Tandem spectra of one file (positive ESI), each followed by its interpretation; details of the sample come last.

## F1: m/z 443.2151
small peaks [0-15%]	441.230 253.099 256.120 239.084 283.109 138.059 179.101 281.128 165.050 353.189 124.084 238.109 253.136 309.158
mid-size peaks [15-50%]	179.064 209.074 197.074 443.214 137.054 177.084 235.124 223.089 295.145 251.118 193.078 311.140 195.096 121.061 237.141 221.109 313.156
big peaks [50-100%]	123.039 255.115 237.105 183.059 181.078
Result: Best ion formula, uncertain: C24H31N2O6+. This spectrum alone may not be enough to confirm it. Estimated probability 0.69. Elutes at 12.8 min.
Peaks: 121.061 C3H9N2O3+; 137.054 C3H9N2O4+; 165.050 C4H9N2O5+; 179.101 C6H15N2O4+; 193.078 C13H9N2+; 195.096 C6H15N2O5+; 221.109 C15H13N2+; 223.089 C14H11N2O+; 235.124 C16H15N2+; 239.084 C19H11+; 251.118 C16H15N2O+ (C8H16O5 lost); 253.099 C15H13N2O2+ (C9H18O4 lost); 253.136 C16H17N2O+ (C8H14O5 lost); 255.115 C15H15N2O2+ (C9H16O4 lost); 281.128 C17H17N2O2+ (C7H14O4 lost); 295.145 C18H19N2O2+ (C6H12O4 lost); 309.158 C19H21N2O2+ (C5H10O4 lost); 353.189 C21H25N2O3+ (C3H6O3 lost); 443.214 precursor

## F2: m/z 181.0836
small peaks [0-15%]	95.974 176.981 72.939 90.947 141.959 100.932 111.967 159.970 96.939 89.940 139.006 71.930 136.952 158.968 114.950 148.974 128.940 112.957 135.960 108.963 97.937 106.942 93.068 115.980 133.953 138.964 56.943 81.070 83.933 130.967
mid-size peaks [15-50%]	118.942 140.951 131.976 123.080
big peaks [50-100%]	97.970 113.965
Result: Likely inorganic or metal-containing ion. Estimated probability 0.80. Elutes at 13.4 min.

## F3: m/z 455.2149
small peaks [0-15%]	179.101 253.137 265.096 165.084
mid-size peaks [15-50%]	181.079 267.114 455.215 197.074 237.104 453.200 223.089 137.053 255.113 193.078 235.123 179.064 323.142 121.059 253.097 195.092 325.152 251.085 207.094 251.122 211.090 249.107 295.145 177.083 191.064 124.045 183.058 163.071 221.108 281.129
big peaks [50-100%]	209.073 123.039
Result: Best ion formula, uncertain: C20H31N4O8+. This spectrum alone may not be enough to confirm it. Elutes at 12.9 min.

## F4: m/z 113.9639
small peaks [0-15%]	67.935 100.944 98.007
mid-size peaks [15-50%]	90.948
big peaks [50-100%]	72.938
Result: Probably not a sample metabolite as such: iron adduct ion, FeC2H4NO+. Estimated probability 0.97. Elutes at 13.3 min.

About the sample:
Sample origin: Homo sapiens
Acquired on: maXis
Study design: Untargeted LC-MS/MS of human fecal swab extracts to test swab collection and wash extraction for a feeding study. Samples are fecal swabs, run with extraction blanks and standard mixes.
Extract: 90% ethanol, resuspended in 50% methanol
Method: C18 RP-UHPLC, positive ESI, Bruker maXis Impact HD
Material: feces (swab extract)
Study: feeding study
